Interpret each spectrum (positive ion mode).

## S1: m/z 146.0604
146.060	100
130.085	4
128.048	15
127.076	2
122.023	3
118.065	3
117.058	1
Ion formula probably C9H8NO+. This scan alone may not settle the call. RT 127 s.
Fragment ions: 118.065: C8H8N+ (CO lost); 128.048: C9H6N+ (H2O lost); 146.060: C9H8NO+ (precursor)

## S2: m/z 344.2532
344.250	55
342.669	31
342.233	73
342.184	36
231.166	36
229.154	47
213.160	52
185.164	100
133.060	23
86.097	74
By mass alone: 86.097 C5H12N+. Possible markers: 86.097 (leucine or isoleucine immonium). Formula: undetermined. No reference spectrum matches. RT 148 s.

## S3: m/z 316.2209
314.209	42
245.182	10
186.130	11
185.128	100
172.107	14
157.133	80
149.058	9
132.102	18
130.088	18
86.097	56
By mass alone: 172.107 C7H14N3O2+, 132.102 C6H14NO2+, 86.097 C5H12N+. Possible markers: 86.097 (leucine or isoleucine immonium). Formula: undetermined. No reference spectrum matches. RT 143 s.

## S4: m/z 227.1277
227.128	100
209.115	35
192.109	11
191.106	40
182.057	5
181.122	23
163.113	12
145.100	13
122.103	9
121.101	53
Composition C12H19O4+; not identified further. This scan alone may not settle the call. RT 136 s.

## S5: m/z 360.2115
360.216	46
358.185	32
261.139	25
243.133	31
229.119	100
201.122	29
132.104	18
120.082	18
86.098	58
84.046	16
Ion formula probably C16H30N3O6+. This scan alone may not settle the call. RT 124 s.

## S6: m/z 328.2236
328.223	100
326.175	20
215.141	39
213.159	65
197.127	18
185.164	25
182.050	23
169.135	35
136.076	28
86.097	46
Ion formula probably C16H30N3O4+. This scan alone may not settle the call. RT 124 s.
Fragment ions: 86.097: C5H12N+; 136.076: C8H10NO+ (C8H20N2O3 lost); 185.164: C10H21N2O+ (C6H9NO3 lost); 213.159: C11H21N2O2+ (C5H9NO2 lost); 215.141: C13H17N3+•; 328.223: C16H30N3O4+ (precursor)
Candidates for C16H29N3O4 [M+H]+, with the chance of each: 0.15 Ile-Pro-Val, CCC(C)C(N)C(=O)N1CCCC1C(=O)NC(C(=O)O)C(C)C; 0.04 CCC(C)C(NC(=O)C1CCCN1C(=O)C(N)C(C)C)C(=O)O; 0.03 Leu-Pro-Val, CC(C)CC(N)C(=O)N1CCCC1C(=O)NC(C(=O)O)C(C)C; 0.78 none of these

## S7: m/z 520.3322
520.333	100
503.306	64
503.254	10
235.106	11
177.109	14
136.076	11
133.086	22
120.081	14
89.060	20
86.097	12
Ion formula probably C22H50NO12+. RT 150 s.
Fragment ions: 89.060: C4H9O2+; 133.086: C6H13O3+; 503.306: C22H47O12+ (NH3 lost); 520.333: C22H50NO12+ (precursor)

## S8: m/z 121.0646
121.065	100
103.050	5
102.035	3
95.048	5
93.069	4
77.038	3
Composition C8H9O+; not identified further. RT 138 s.

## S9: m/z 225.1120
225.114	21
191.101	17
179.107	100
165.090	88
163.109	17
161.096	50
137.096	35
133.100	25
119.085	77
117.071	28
Composition C12H17O4+; not identified further. This scan alone may not settle the call. RT 141 s.
Fragment ions: 119.085: C9H11+ (C3H6O4 lost); 133.100: C10H13+ (C2H4O4 lost); 137.096: C9H13O+ (C3H4O3 lost); 161.096: C11H13O+ (CH2O2 + H2O lost); 165.090: C10H13O2+ (C2H4O2 lost); 179.107: C11H15O2+ (CH2O2 lost); 225.114: C12H17O4+ (precursor)

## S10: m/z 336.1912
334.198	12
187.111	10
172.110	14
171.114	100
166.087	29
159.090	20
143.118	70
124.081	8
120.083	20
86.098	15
Ion formula probably C17H26N3O4+. RT 129 s.

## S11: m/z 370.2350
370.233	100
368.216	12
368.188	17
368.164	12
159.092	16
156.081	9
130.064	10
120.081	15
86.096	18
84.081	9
By mass alone: 159.092 C10H11N2+, 156.081 C11H10N+, 120.081 C8H10N+, 86.096 C5H12N+, 84.081 C5H10N+. Possible markers: 159.092 (tryptophan immonium), 120.081 (phenylalanine immonium), 86.096 (leucine or isoleucine immonium). Formula: undetermined. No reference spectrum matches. RT 127 s.

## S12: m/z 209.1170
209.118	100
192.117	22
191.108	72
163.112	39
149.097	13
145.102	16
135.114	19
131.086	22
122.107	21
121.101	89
Composition C12H17O3+; not identified further. This scan alone may not settle the call. RT 136 s.

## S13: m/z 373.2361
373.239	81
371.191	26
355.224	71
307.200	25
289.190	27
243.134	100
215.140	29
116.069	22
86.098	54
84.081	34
By mass alone: 84.081 C5H10N+. Possible markers: 84.081 (lysine or pipecolate immonium). Formula: undetermined. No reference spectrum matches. RT 148 s.

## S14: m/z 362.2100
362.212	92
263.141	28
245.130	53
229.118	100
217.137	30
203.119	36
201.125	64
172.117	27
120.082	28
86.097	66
Formula: undetermined. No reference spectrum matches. RT 139 s.

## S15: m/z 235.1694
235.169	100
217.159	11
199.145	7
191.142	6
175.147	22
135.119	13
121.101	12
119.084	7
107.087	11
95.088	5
Composition C15H23O2+; not identified further. RT 132 s.

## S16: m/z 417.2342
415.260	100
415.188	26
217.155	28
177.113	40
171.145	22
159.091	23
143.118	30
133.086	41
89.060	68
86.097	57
By mass alone: 143.118 C7H15N2O+, 133.086 C6H13O3+, 89.060 C4H9O2+, 86.097 C5H12N+. Possible markers: 133.086 (polyethylene glycol unit), 89.060 (polyethylene glycol unit). Formula: undetermined. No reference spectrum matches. RT 130 s.

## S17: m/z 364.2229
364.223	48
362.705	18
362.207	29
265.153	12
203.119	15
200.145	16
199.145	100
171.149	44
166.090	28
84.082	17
C19H30N3O4+; most likely C19H29N3O4 as [M+H]+. No structure assigned. RT 145 s.

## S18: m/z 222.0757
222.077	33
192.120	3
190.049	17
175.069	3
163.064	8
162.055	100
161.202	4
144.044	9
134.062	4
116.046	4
C11H12NO4+; most likely C11H11NO4 as [M+H]+. No structure assigned. This scan alone may not settle the call. RT 143 s.
Fragment ions: 144.044: C9H6NO+ (C2H6O3 lost); 162.055: C9H8NO2+ (C2H4O2 lost); 222.077: C11H12NO4+ (precursor)
Candidates for C11H11NO4 [M+H]+, with the chance of each: 0.10 Methyl 5-hydroxyoxindole-3-acetate, COC(=O)CC1C(=O)Nc2ccc(O)cc21; 0.90 none of these

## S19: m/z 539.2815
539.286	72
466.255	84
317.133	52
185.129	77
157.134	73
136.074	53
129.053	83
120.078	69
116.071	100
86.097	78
By mass alone: 116.071 C5H10NO2+, 86.097 C5H12N+. Possible markers: 86.097 (leucine or isoleucine immonium). Formula: undetermined. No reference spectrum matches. RT 146 s.

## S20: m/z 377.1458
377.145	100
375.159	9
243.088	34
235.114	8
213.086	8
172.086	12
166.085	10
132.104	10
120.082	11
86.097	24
Tentatively Riboflavin, Cc1cc2nc3c(=O)[nH]c(=O)nc-3n(CC(O)C(O)C(O)CO)c2cc1C (C17H20N4O6, [M+H]+). RT 126 s.
Fragment ions: 86.097: C5H12N+; 166.085: C7H10N4O+•; 172.086: C10H10N3+; 213.086: C9H13N2O4+ (C8H8N2O2 lost); 243.088: C12H11N4O2+ (C5H10O4 lost); 377.145: C17H21N4O6+ (precursor)
Candidates for C17H20N4O6 [M+H]+, with the chance of each: 0.58 Riboflavin, Cc1cc2nc3c(=O)[nH]c(=O)nc-3n(CC(O)C(O)C(O)CO)c2cc1C; 0.06 Cc1ccc2c(nc3c(=O)[nH]c(=O)nc-3n2CC(O)C(O)C(O)CO)c1C; 0.36 none of these

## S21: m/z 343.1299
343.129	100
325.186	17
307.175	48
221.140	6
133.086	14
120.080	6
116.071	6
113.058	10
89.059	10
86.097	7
By mass alone: 133.086 C6H13O3+, 116.071 C5H10NO2+, 89.059 C4H9O2+, 86.097 C5H12N+. Possible markers: 133.086 (polyethylene glycol unit), 89.059 (polyethylene glycol unit). Formula: undetermined. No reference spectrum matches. RT 127 s.

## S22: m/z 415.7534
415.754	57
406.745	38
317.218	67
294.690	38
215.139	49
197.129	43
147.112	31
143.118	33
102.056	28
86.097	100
By mass alone: 143.118 C7H15N2O+, 86.097 C5H12N+. Possible markers: 86.097 (leucine or isoleucine immonium). Formula: undetermined. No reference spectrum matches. RT 148 s.

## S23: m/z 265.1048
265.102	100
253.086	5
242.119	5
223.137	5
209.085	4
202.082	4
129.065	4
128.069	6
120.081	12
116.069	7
By mass alone: 120.081 C8H10N+. Possible markers: 120.081 (phenylalanine immonium). Formula: undetermined. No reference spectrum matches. RT 141 s.

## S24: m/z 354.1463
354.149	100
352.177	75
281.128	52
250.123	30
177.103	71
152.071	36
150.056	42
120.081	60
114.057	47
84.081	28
By mass alone: 152.071 C8H10NO2+, 120.081 C8H10N+, 84.081 C5H10N+. Possible markers: 120.081 (phenylalanine immonium), 84.081 (lysine or pipecolate immonium). Formula: undetermined. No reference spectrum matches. RT 129 s.

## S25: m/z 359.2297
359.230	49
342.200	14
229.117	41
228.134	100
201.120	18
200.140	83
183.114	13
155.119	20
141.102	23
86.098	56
Tentatively Asn-Leu-Ile, CCC(C)C(NC(=O)C(CC(C)C)NC(=O)C(N)CC(N)=O)C(=O)O or a related isomer (C16H30N4O5, [M+H]+). This scan alone may not settle the call. RT 134 s.
Fragment ions: 141.102: C7H13N2O+; 183.114: C9H15N2O2+ (C7H16N2O3 lost); 228.134: C10H18N3O3+ (C6H13NO2 lost); 359.230: C16H31N4O5+ (precursor)

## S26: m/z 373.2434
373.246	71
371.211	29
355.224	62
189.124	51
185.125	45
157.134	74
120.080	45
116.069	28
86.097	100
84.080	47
C17H33N4O5+; most likely C17H32N4O5 as [M+H]+. No structure assigned. This scan alone may not settle the call. RT 146 s.
Fragment ions: 84.080: C5H10N+; 86.097: C5H12N+; 120.080: C8H10N+; 157.134: C8H17N2O+; 189.124: C8H17N2O3+ (C9H16N2O2 lost); 373.246: C17H33N4O5+ (precursor)

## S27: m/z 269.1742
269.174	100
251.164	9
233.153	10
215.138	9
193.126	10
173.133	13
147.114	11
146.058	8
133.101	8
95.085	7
Losses from the precursor: H2O to 251.164, 2 H2O to 233.153. By mass alone: 133.101 C10H13+, 95.085 C7H11+. Formula: undetermined. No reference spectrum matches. RT 125 s.

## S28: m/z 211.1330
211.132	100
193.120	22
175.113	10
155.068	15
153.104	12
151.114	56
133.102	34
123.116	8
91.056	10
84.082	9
Losses from the precursor: 2 H2O to 175.113. Formula: undetermined. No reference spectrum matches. RT 128 s.

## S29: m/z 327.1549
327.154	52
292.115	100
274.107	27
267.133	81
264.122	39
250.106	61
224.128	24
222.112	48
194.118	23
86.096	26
Ion formula probably C15H23N2O6+. RT 150 s.
Fragment ions: 86.096: C5H12N+; 194.118: C11H16NO2+ (C4H7NO4 lost); 222.112: C12H16NO3+ (C3H7NO3 lost); 224.128: C12H18NO3+ (C3H5NO3 lost); 250.106: C13H16NO4+ (C2H7NO2 lost); 264.122: C14H18NO4+ (CH5NO2 lost); 267.133: C13H19N2O4+ (C2H4O2 lost); 274.107: C15H16NO4+ (2 H2O + NH3 lost); 327.154: C15H23N2O6+ (precursor)

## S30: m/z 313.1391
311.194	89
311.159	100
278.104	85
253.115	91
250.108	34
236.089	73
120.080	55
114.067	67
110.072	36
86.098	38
Ion formula probably C14H21N2O6+. This scan alone may not settle the call. RT 123 s.

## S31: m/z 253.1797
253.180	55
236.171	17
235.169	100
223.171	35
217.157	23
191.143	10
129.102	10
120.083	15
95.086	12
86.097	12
Losses from the precursor: H2O to 235.169. By mass alone: 95.086 C7H11+, 86.097 C5H12N+. Formula: undetermined. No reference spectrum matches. RT 133 s.

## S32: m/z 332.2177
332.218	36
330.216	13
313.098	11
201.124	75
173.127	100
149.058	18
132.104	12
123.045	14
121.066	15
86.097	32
Ion formula probably C15H30N3O5+. RT 137 s.

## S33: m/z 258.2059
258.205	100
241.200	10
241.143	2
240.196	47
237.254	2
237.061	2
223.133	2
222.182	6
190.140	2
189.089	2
C14H28NO3+; most likely C14H27NO3 as [M+H]+. No structure assigned. RT 136 s.
Fragment ions: 240.196: C14H26NO2+ (H2O lost); 258.205: C14H28NO3+ (precursor)

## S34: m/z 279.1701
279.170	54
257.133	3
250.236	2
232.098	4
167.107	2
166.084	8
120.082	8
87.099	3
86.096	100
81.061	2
Tentatively H-Ile-Phe, CCC(C)C(N)C(=O)NC(Cc1ccccc1)C(=O)O or a related isomer (C15H22N2O3, [M+H]+). RT 130 s.
Fragment ions: 86.096: C5H12N+ (C10H11NO3 lost); 279.170: C15H23N2O3+ (precursor)
Candidates for C15H22N2O3 [M+H]+, with the chance of each: 0.33 H-Ile-Phe, CCC(C)C(N)C(=O)NC(Cc1ccccc1)C(=O)O; 0.22 H-Leu-Phe-OH, CC(C)CC(N)C(=O)NC(Cc1ccccc1)C(=O)O; 0.45 none of these

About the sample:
Sample origin: Mus musculus
MS platform: maXis
This injection: material: cecum; treatment: saline control
Project: CalTech murine model autism study
Accession: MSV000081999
